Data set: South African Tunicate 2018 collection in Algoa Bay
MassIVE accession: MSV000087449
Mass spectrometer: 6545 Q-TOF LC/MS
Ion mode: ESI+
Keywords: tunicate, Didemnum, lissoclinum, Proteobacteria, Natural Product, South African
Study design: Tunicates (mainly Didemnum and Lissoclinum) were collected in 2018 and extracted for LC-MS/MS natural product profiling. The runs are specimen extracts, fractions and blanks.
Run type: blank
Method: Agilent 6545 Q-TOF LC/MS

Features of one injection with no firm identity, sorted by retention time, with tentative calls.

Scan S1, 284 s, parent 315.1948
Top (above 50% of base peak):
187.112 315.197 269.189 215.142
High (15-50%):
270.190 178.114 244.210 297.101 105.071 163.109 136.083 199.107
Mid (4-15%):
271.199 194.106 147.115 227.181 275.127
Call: Ion C20H27O3+, likely [M+H]+ of C20H26O3; structure open.

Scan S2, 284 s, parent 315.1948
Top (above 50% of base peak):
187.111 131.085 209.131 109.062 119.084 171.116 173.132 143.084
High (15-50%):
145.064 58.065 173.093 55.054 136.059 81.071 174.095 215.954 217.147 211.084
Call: Tentatively CC(C)c1ccc2c(c1)C(=O)CC1C(C)(C(=O)O)CCCC21C or a related isomer (C20H26O3, [M+H]+).

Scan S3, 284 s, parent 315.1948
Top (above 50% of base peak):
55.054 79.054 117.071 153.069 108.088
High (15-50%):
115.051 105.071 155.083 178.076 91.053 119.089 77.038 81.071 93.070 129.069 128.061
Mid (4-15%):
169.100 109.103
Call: The ion is C20H27O3+.

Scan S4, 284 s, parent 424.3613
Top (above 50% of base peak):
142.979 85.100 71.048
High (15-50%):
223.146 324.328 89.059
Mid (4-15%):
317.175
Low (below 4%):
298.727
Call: Best ion formula, uncertain: C22H50NO6+. A better scan would help confirm this. Some main peaks are unassigned, so the spectrum may be mixed.

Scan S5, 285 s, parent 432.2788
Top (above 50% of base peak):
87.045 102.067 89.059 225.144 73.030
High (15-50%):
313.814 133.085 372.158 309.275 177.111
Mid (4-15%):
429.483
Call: Best ion formula, uncertain: C18H42NO10+. A better scan would help confirm this.

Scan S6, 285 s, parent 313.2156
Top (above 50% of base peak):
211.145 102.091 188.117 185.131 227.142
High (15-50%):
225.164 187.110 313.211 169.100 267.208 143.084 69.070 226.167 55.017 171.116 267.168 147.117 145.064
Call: Ion C21H29O2+, likely [M+H]+ of C21H28O2; structure open.

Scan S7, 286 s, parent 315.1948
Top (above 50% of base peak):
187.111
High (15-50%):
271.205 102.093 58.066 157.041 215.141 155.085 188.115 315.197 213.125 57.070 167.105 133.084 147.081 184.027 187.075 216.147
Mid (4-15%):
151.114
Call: Ion C20H27O3+, likely [M+H]+ of C20H26O3; structure open.

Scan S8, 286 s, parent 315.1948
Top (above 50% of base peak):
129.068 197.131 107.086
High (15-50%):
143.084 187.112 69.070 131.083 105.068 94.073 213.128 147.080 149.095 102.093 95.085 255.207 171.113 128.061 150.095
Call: The ion is C20H27O3+.

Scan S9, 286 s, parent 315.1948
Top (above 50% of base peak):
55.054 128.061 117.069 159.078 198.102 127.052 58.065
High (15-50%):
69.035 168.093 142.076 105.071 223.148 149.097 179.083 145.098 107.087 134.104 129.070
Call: The ion is C20H27O3+.

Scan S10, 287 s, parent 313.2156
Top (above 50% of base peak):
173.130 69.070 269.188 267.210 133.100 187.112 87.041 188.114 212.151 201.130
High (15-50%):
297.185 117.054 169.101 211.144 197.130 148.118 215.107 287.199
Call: Best ion formula, uncertain: C21H29O2+. Some main peaks are unassigned, so the spectrum may be mixed.

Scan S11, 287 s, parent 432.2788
Top (above 50% of base peak):
89.059 [C4H9O2+] 185.116 330.192 [C16H28NO6+] 133.087 [C6H13O3+]
High (15-50%):
415.251 [C18H39O10+ (loss of NH3)] 416.265 351.185 177.108
Mid (4-15%):
269.051
Low (below 4%):
359.181
Call: Best ion formula, uncertain: C18H42NO10+. A better scan would help confirm this. Confidence 0.80.

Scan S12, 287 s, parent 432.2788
Top (above 50% of base peak):
89.059 [C4H9O2+]
High (15-50%):
261.097
Mid (4-15%):
226.857 90.977 229.148 73.065 [C4H9O+] 187.155
Call: [M+NH4]+ of C18H38O10; best candidate, uncertain: Nonaethylene glycol, OCCOCCOCCOCCOCCOCCOCCOCCOCCO. A better scan would help confirm this. Confidence 0.64.
Structure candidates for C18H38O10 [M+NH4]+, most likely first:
- Nonaethylene glycol, OCCOCCOCCOCCOCCOCCOCCOCCOCCO 64%
- other 36%

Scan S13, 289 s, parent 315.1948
Top (above 50% of base peak):
187.111 [C13H15O+]
High (15-50%):
271.205 [C19H27O+ (loss of CO2)] 315.195 [precursor] 149.095 [C10H13O+] 148.119 253.193
Mid (4-15%):
289.851 188.115 285.093 269.189 [C19H25O+ (loss of CH2O2)] 178.134 [C12H18O+•] 299.201 227.145 273.148 [C17H21O3+ (loss of C3H6)] 199.111 [C14H15O+] 123.117 [C9H15+] 263.145 159.113
Call: [M+H]+ of C20H26O3; best candidate, uncertain: CC(C)c1ccc2c(c1)C(=O)CC1C(C)(C(=O)O)CCCC21C. Confidence 0.70.
Structure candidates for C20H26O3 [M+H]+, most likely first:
- CC(C)c1ccc2c(c1)C(=O)CC1C(C)(C(=O)O)CCCC21C 70%
- other 30%

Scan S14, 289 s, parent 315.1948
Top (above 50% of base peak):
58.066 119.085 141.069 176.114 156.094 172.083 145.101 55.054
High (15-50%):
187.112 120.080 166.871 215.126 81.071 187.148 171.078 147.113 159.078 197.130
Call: Small ions: 145.101 C11H13+, 120.080 C8H10N+, 119.085 C9H11+, 81.071 C6H9+, 58.066 C3H8N+, 55.054 C4H7+. No confident formula. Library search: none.

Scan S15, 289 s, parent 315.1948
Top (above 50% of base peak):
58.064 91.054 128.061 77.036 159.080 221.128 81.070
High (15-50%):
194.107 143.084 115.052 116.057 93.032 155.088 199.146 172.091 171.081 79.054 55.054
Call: Best ion formula, uncertain: C20H27O3+.

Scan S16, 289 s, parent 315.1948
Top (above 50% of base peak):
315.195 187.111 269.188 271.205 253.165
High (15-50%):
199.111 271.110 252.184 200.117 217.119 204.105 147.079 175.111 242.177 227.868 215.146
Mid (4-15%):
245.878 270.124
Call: Ion C20H27O3+, likely [M+H]+ of C20H26O3; structure open.

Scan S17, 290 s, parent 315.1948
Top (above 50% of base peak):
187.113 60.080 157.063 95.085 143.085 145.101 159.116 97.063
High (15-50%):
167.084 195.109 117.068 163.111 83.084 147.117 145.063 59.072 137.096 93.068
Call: The ion is C20H27O3+.

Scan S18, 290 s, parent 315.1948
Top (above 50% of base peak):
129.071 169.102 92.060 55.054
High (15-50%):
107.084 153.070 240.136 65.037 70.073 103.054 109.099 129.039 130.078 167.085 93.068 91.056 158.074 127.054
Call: The ion is C20H27O3+. Some main peaks are unassigned, so the spectrum may be mixed.

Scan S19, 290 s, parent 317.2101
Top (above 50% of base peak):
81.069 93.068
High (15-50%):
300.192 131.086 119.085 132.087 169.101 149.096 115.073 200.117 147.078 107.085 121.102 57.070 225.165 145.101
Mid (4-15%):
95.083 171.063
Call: Best ion formula, uncertain: C20H29O3+.

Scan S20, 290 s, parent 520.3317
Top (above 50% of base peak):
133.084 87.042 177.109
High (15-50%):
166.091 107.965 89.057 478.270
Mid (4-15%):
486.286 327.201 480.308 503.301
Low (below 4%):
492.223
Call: The ion is C22H50NO12+. Some main peaks are unassigned, so the spectrum may be mixed.

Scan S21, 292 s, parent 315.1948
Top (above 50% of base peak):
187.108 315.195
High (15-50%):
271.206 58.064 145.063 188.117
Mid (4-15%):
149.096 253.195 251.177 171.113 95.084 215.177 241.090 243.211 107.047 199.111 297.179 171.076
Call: The ion is C20H27O3+.

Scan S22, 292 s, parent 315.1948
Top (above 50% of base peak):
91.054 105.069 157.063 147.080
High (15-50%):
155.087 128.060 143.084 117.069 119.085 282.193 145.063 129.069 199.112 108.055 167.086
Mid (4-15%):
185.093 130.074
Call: The ion is C20H27O3+.

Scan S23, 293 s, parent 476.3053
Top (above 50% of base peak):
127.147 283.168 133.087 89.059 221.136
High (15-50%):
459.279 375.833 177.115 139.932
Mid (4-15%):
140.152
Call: Best ion formula, uncertain: C20H46NO11+.

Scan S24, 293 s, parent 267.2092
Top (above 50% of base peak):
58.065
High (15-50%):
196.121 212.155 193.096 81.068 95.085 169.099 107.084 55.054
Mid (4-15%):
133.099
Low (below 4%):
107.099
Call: Small ions: 95.085 C7H11+, 58.065 C3H8N+, 55.054 C4H7+. No confident formula. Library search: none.

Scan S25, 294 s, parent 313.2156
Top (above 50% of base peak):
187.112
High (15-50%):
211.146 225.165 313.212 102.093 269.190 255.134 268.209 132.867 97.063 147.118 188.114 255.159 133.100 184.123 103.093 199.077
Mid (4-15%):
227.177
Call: The ion is C21H29O2+.
